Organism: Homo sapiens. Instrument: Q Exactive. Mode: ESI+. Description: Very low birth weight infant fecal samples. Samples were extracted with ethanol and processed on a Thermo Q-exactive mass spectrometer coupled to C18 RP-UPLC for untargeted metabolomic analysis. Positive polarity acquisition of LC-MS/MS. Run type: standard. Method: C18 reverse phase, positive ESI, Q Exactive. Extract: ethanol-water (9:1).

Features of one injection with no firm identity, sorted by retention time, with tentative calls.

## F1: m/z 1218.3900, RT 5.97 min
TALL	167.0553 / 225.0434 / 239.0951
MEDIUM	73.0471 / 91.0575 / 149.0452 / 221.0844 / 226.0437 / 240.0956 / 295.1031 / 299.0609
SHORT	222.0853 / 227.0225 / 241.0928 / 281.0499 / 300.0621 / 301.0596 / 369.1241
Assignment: Likely siloxane background ion. Confidence 0.95.

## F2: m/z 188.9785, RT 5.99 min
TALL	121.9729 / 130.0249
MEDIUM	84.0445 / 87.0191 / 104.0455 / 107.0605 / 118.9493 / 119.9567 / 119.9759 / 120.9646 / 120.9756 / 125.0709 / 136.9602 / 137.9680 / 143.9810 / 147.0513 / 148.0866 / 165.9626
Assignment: Likely inorganic or metal-containing ion. A better scan would help confirm this. Confidence 0.77.

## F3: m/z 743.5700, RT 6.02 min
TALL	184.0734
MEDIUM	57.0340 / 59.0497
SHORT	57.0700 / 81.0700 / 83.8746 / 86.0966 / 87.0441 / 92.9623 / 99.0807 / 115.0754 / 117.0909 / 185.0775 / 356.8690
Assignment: Small ions: 87.0441 C4H7O2+, 86.0966 C5H12N+, 59.0497 C3H7O+, 57.0340 C3H5O+. Tentative formulas, best first: C41H80N2O7P+ (score 0.36, explains 92%).

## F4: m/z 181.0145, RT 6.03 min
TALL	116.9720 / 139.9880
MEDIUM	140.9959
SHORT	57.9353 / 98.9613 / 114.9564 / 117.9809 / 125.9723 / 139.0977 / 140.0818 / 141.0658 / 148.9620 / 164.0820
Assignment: Likely inorganic or metal-containing ion. Confidence 0.80.

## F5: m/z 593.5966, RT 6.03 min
TALL	310.3087 [C20H40NO+]
MEDIUM	309.3257 [C20H41N2+] / 311.3128 / 327.3368 [C20H43N2O+]
SHORT	57.9828 / 124.9977 / 153.8533 / 162.1497 [C8H20NO2+]
Assignment: [M+H]+ of C38H76N2O2; probably CCCCCCCCCCCCCCCCCC(=O)NCCNC(=O)CCCCCCCCCCCCCCCCC or a near isomer. Confidence 0.75.
Chance of each structure for C38H76N2O2 [M+H]+: CCCCCCCCCCCCCCCCCC(=O)NCCNC(=O)CCCCCCCCCCCCCCCCC 75%; something else 25%

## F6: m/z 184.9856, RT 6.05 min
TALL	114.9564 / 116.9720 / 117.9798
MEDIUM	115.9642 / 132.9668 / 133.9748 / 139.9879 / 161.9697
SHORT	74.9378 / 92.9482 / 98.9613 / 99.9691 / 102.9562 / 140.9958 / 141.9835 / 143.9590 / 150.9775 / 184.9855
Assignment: Likely inorganic or metal-containing ion. Confidence 0.80.

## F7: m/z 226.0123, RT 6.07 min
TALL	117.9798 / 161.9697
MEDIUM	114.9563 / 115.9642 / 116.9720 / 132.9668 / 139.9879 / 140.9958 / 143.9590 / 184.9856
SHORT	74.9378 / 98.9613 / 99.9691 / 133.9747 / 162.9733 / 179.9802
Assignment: Likely inorganic or metal-containing ion. Confidence 0.80.

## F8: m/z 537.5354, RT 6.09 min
TALL	282.2782 [C18H36NO+]
MEDIUM	281.2951 [C18H37N2+] / 283.2821 / 299.3054 [C18H39N2O+]
SHORT	299.0609 / 300.0621 / 300.3086 / 537.5347 [C34H69N2O2+ (precursor)]
Assignment: Tentatively N-[2-(hexadecanoylamino)ethyl]hexadecanamide, CCCCCCCCCCCCCCCC(=O)NCCNC(=O)CCCCCCCCCCCCCCC or a related isomer (C34H68N2O2, [M+H]+). Class: Fatty Acyls. Confidence 0.68.
Chance of each structure for C34H68N2O2 [M+H]+: N-[2-(hexadecanoylamino)ethyl]hexadecanamide, CCCCCCCCCCCCCCCC(=O)NCCNC(=O)CCCCCCCCCCCCCCC 68%; something else 32%

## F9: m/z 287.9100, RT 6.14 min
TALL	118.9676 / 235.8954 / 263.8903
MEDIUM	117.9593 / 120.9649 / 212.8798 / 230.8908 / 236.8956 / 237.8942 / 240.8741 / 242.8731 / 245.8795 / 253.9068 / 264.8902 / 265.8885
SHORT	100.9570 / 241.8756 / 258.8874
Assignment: Likely inorganic or metal-containing ion. Confidence 0.80.

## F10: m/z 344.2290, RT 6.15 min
TALL	89.0598 [C4H9O2+ from *CCOCCO] / 105.0336 [C7H5O+] / 133.0858 [C6H13O3+ from *CCOCCOCCO] / 163.0757 [C10H11O2+]
MEDIUM	327.2020 [C14H31O8+ loss of NH3]
SHORT	87.0445 [C4H7O2+] / 92.0595 / 106.0367 / 109.8721 / 122.8439 / 132.0444 / 164.0795 / 177.1121 [C8H17O4+ from *CCOCCOCCOCCO] / 328.2015
Assignment: [M+NH4]+ of C14H30O8, probably heptaethylene glycol, OCCOCCOCCOCCOCCOCCOCCO. Confidence 0.89.
Chance of each structure for C14H30O8 [M+NH4]+: heptaethylene glycol, OCCOCCOCCOCCOCCOCCOCCO 89%; something else 11%

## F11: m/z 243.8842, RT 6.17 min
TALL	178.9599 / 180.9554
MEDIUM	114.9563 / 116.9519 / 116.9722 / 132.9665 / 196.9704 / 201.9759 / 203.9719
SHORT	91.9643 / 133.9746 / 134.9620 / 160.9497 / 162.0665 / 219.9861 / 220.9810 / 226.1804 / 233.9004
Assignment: Likely inorganic or metal-containing ion. Confidence 0.80.

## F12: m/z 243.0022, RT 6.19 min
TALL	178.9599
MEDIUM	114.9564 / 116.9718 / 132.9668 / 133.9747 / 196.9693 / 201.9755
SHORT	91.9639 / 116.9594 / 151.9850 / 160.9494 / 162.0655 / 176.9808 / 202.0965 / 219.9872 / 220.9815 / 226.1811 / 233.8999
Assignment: Likely inorganic or metal-containing ion. Confidence 0.80.

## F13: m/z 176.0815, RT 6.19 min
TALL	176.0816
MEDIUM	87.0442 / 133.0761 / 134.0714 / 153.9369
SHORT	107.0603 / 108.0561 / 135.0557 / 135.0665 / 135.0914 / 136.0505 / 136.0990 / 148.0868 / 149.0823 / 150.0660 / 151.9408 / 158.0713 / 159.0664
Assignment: Tentative composition C9H10N3O+.

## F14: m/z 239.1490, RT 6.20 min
TALL	73.0287 [C3H5O2+] / 89.0598 [C4H9O2+ from *CCOCCO] / 195.1227 [C8H19O5+ loss of C2H4O]
MEDIUM	87.0442 [C4H7O2+] / 133.0860 [C6H13O3+ from *CCOCCOCCO]
SHORT	60.0450 / 107.0701 / 107.0860 / 123.0806 / 175.0963 [C8H15O4+ loss of C2H8O2] / 175.9863 / 177.1122 [C8H17O4+ from *CCOCCOCCOCCO] / 223.1176
Assignment: [M+H]+ of C10H22O6, probably pentaethylene glycol, OCCOCCOCCOCCOCCO. Confidence 0.88.
Chance of each structure for C10H22O6 [M+H]+: pentaethylene glycol, OCCOCCOCCOCCOCCO 88%; something else 12%

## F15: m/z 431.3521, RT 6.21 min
TALL	119.0857 [C9H11+]
MEDIUM	89.0599 / 135.0804 [C9H11O+] / 167.0705 [C9H11O3+]
SHORT	57.0704 / 69.0339 / 71.0862 / 85.1016 / 97.1014 / 107.0858 [C8H11+] / 129.0542 / 133.0855 / 151.0755 [C9H11O2+] / 165.0913 / 317.1282 / 420.7540 / 431.3518 [C28H47O3+ (precursor)]
Assignment: C28H47O3+; most likely C28H46O3 as [M+H]+. No structure assigned. Confidence 0.74.
Chance of each structure for C28H46O3 [M+H]+: CC(=CCC1=C(O)C(C)=C(C)C(=O)C1=O)CCCC(C)CCCC(C)CCCC(C)C 14%; COC1=CC(=O)C(C)=C(CC=C(C)CCCC(C)CCCC(C)CCCC(C)C)C1=O (in silico) 6%; COC1=C(CC=C(C)CCCC(C)CCCC(C)CCCC(C)C)C(=O)C(C)=CC1=O 4%; something else 76%

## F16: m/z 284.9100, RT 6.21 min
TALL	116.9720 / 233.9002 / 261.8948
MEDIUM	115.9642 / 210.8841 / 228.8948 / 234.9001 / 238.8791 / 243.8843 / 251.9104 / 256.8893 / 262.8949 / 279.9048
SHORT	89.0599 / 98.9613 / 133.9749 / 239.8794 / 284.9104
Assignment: Likely inorganic or metal-containing ion. Confidence 0.80.

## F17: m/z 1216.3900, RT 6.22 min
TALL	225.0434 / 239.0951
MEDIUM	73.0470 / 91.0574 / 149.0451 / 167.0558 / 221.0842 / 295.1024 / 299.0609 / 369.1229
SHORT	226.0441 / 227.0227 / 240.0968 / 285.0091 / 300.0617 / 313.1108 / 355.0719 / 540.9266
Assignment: Likely siloxane background ion. Confidence 0.95.

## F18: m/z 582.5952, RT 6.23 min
TALL	282.2787 [C18H36NO+]
MEDIUM	281.2948 [C18H37N2+] / 283.2822 / 299.3053 [C18H39N2O+] / 537.5345 [C34H69N2O2+ loss of C2H7N]
SHORT	59.0495 [C3H7O+] / 73.0287 [C3H5O2+] / 89.0597 / 103.8803 / 104.0204 / 217.9393 / 300.3063 / 538.5383
Assignment: C36H76N3O2+; most likely C36H72N2O2 as [M+NH4]+. No structure assigned. Confidence 0.82.
Chance of each structure for C36H72N2O2 [M+NH4]+: N-[2-(hexadecanoylamino)ethyl]octadecanamide, CCCCCCCCCCCCCCCCCC(=O)NCCNC(=O)CCCCCCCCCCCCCCC 62%; something else 38%

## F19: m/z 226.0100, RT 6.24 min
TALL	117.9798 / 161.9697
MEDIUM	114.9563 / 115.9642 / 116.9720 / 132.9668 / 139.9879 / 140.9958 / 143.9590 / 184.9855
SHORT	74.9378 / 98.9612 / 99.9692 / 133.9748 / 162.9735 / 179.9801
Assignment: Likely inorganic or metal-containing ion. Confidence 0.80.

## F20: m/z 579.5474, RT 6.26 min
TALL	282.2786 [C18H36NO+] / 324.2881 [C20H38NO2+]
MEDIUM	281.2949 [C18H37N2+] / 283.2824 / 299.3055 [C18H39N2O+] / 310.3097 [C20H40NO+] / 323.3058 [C20H39N2O+] / 341.3164 [C20H41N2O2+] / 579.5470 [C36H71N2O3+ (precursor)]
SHORT	59.0499 [C3H7O+] / 237.8741 / 249.0809 / 296.2584 [C18H34NO2+] / 325.0364 / 325.2939 / 346.6502 / 374.2113 / 469.7734
Assignment: C36H71N2O3+; most likely C36H70N2O3 as [M+H]+. No structure assigned. Confidence 0.82.
Chance of each structure for C36H70N2O3 [M+H]+: CCCCCCCCCCCCCCCC(=O)NCCN(C(C)=O)C(=O)CCCCCCCCCCCCCCC (in silico) 13%; CCCCCCCCCCCCCCCC(=O)N(CCNC(C)=O)C(=O)CCCCCCCCCCCCCCC (in silico) 3%; something else 84%

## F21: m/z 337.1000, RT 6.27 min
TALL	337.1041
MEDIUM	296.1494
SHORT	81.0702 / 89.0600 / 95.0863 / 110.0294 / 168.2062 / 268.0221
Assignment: Small ions: 95.0863 C7H11+, 89.0600 C4H9O2+, 81.0702 C6H9+.

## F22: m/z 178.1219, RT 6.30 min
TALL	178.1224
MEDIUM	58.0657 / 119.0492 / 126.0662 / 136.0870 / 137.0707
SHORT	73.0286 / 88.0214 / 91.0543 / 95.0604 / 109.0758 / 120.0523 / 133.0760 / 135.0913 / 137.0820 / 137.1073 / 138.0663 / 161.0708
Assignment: Tentative composition C11H16NO+.

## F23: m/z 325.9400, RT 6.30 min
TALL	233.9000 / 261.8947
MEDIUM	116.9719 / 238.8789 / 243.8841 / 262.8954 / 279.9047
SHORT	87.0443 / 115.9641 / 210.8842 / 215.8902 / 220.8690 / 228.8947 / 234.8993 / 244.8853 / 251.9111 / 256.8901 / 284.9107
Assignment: Likely inorganic or metal-containing ion. Confidence 0.80.

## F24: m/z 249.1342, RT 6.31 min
TALL	124.0870 [C6H10N3+]
MEDIUM	81.0701 [C6H9+] / 125.0713 [C6H9N2O+] / 125.0905 / 162.0430 [C8H6N2O2+•] / 165.1135 [C8H13N4+ loss of C4H4O2] / 166.0978 [C8H12N3O+ loss of C4H5NO] / 190.0974 [C10H12N3O+ loss of C2H5NO] / 207.1243 [C10H15N4O+ loss of C2H2O] / 208.1084 [C10H14N3O2+ loss of C2H3N] / 249.1359 [C12H17N4O2+ (precursor)]
SHORT	79.0544 [C6H7+] / 148.0870 [C8H10N3+] / 149.0708 / 150.0659 [C7H8N3O+ loss of C5H9NO] / 191.0814 [C10H11N2O2+ loss of C2H6N2] / 207.0900 / 208.1268
Assignment: Tentative composition C12H17N4O2+. Another ion of the same compound would help confirm this. Confidence 0.89.

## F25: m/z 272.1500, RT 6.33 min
TALL	232.0694 / 272.1502 [C14H18N5O+ (precursor)]
MEDIUM	124.0872 [C6H10N3+] / 190.0979 [C10H12N3O+ loss of C4H6N2] / 230.1404 [C12H16N5+ loss of C2H2O] / 231.1234 [C12H15N4O+ loss of C2H3N]
SHORT	148.0871 [C8H10N3+] / 156.0113 / 168.0331 / 189.0764 / 189.1123 [C10H13N4+ loss of C4H5NO] / 190.0594 / 197.0230 / 231.1448 / 269.1664
Assignment: Tentative composition C14H18N5O+. Another ion of the same compound would help confirm this. Confidence 0.72.
